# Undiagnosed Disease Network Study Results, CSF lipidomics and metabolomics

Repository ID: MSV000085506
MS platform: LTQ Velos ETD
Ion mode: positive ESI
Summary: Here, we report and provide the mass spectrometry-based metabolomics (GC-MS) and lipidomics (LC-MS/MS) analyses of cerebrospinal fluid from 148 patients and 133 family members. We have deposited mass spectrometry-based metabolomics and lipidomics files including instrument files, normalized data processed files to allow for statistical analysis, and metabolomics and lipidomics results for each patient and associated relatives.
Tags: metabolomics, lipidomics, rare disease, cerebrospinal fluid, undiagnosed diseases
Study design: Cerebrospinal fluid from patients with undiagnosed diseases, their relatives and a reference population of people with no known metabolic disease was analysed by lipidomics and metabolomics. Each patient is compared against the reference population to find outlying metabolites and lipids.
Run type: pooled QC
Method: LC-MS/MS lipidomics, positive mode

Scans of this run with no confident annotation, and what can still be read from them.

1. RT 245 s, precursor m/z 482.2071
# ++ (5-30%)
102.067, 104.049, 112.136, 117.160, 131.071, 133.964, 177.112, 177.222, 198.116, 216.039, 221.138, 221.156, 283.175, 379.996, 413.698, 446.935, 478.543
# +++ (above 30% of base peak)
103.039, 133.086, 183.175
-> Fragments with one fitting formula: 133.086 C6H13O3+, 131.071 C6H11O3+, 103.039 C4H7O3+. No formula scored well. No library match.

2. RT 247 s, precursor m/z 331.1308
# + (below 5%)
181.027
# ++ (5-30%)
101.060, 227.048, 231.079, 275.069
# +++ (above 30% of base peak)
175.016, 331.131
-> Best ion formula, uncertain: C15H24O6P+. Estimated probability 0.50.
Ranked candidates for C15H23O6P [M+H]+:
  CCCCOP(=O)(OCC1(CO)COC1)Oc1ccccc1 (in silico) (0.15)
  none of these (0.85)
Assigned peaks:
  331.131 precursor
  275.069 C11H16O6P+
  231.079 C10H16O4P+
  227.048 C10H12O4P+
  175.016 C6H8O4P+
  101.060 C5H9O2+

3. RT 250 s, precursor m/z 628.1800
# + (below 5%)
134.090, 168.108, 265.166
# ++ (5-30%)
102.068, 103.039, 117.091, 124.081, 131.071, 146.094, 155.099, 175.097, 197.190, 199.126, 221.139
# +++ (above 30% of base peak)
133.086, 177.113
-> Fragments with one fitting formula: 133.086 C6H13O3+, 131.071 C6H11O3+, 117.091 C6H13O2+, 103.039 C4H7O3+. No formula scored well. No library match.

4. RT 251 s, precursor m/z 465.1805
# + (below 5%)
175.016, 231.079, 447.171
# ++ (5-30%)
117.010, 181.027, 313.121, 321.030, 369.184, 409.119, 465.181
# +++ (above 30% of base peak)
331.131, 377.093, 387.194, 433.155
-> Losses from the precursor: CH4O to 433.155, C4H8 to 409.119. Formula candidates: C20H35O8P2+ (100% of fragment height). Top candidate: [M+H]+ of C20H34O8P2. If C20H35O8P2+: main product ions: 447.171 C20H33O7P2+, 433.155 C19H31O7P2+, 409.119 C16H27O8P2+, 377.093 C15H23O7P2+, 369.184 C19H30O5P+, 321.030 C11H15O7P2+, 313.121 C15H22O5P+, 181.027 C5H10O5P+. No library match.

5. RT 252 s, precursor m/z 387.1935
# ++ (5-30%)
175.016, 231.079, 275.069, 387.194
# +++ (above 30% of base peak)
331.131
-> Losses from the precursor: C4H8 to 331.131. Formula candidates: C19H32O6P+ (100% of fragment height); C24H28NaO3+ (100% of fragment height). If C19H32O6P+: peaks explained: 331.131 C15H24O6P+, 275.069 C11H16O6P+, 231.079 C10H16O4P+, 175.016 C6H8O4P+. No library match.

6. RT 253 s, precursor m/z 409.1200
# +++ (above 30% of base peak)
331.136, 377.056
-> Likely metal adduct ion. A better scan would help confirm this. Estimated probability 0.79.

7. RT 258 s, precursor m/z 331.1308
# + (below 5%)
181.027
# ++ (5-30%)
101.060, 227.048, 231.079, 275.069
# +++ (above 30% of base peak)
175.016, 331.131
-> Best ion formula, uncertain: C15H24O6P+. Estimated probability 0.50.
Ranked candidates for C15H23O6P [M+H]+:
  CCCCOP(=O)(OCC1(CO)COC1)Oc1ccccc1 (in silico) (0.15)
  none of these (0.85)
Assigned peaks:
  331.131 precursor
  275.069 C11H16O6P+
  231.079 C10H16O4P+
  227.048 C10H12O4P+
  175.016 C6H8O4P+
  101.060 C5H9O2+

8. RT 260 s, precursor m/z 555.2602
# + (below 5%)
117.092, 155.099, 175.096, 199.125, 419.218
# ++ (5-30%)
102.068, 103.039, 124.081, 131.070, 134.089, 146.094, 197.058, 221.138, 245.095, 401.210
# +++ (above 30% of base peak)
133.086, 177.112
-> Fragments with one fitting formula: 133.086 C6H13O3+, 131.070 C6H11O3+, 103.039 C4H7O3+. No formula scored well. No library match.

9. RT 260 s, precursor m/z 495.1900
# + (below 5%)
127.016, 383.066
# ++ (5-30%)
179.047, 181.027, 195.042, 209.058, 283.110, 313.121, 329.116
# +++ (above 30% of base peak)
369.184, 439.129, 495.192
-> Formula candidates: C21H37O9P2+ (100% of fragment height). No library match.

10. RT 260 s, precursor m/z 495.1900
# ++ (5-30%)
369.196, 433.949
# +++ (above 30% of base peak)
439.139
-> Formula candidates: C28H28N2NaO5+ (81% of fragment height). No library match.

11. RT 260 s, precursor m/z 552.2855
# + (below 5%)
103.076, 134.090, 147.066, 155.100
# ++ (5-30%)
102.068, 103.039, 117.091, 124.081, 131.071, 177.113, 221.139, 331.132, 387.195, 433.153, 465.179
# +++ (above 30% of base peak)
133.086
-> Fragments with one fitting formula: 133.086 C6H13O3+, 131.071 C6H11O3+, 117.091 C6H13O2+, 103.039 C4H7O3+. No formula scored well. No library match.

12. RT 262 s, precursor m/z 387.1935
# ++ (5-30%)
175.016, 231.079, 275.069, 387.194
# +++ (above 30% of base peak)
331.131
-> Losses from the precursor: C4H8 to 331.131. Formula candidates: C19H32O6P+ (100% of fragment height); C24H28NaO3+ (100% of fragment height). If C19H32O6P+: fragments: 331.131 C15H24O6P+, 275.069 C11H16O6P+, 231.079 C10H16O4P+, 175.016 C6H8O4P+. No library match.

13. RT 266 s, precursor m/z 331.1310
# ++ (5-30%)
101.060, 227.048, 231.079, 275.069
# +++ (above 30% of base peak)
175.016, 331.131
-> Best ion formula, uncertain: C15H24O6P+. Estimated probability 0.50.
Ranked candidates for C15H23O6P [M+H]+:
  CCCCOP(=O)(OCC1(CO)COC1)Oc1ccccc1 (in silico) (0.15)
  none of these (0.85)
Assigned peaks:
  331.131 precursor
  275.069 C11H16O6P+
  231.079 C10H16O4P+
  227.048 C10H12O4P+
  175.016 C6H8O4P+
  101.060 C5H9O2+

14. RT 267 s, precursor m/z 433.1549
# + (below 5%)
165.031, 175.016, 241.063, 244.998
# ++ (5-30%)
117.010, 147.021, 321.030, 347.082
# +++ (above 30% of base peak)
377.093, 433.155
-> Best ion formula, uncertain: C19H31O7P2+. Estimated probability 0.54.
Ranked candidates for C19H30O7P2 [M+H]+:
  CC(C)(C)c1ccc(OP2(=O)OCC3(COP(=O)(O)C3)CO2)c(C(C)(C)C)c1 (in silico) (0.16)
  none of these (0.84)
Assigned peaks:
  433.155 precursor
  377.093 C15H23O7P2+
  347.082 C14H21O6P2+
  321.030 C11H15O7P2+
  175.016 C6H8O4P+
  165.031 C5H10O4P+
  147.021 C5H8O3P+

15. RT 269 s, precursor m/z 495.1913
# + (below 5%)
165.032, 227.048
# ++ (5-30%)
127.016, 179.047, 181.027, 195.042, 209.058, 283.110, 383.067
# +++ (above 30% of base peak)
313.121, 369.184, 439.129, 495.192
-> Losses from the precursor: C4H8 to 439.129. Formula candidates: C21H37O9P2+ (100% of fragment height). Top candidate: [M+H]+ of C21H36O9P2. If C21H37O9P2+: fragment formulas: 439.129 C17H29O9P2+, 383.067 C13H21O9P2+, 369.184 C19H30O5P+, 313.121 C15H22O5P+, 283.110 C14H20O4P+, 227.048 C10H12O4P+, 209.058 C7H14O5P+, 195.042 C6H12O5P+, 181.027 C5H10O5P+, 179.047 C6H12O4P+, 127.016 C2H8O4P+. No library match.

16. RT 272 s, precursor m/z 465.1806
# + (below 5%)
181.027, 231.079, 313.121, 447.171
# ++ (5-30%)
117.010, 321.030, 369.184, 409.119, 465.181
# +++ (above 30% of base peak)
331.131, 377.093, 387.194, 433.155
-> Losses from the precursor: CH4O to 433.155, C4H8 to 409.119. Formula candidates: C20H35O8P2+ (100% of fragment height). Top candidate: [M+H]+ of C20H34O8P2. If C20H35O8P2+: peaks explained: 447.171 C20H33O7P2+, 433.155 C19H31O7P2+, 409.119 C16H27O8P2+, 377.093 C15H23O7P2+, 369.184 C19H30O5P+, 321.030 C11H15O7P2+, 313.121 C15H22O5P+, 181.027 C5H10O5P+. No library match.
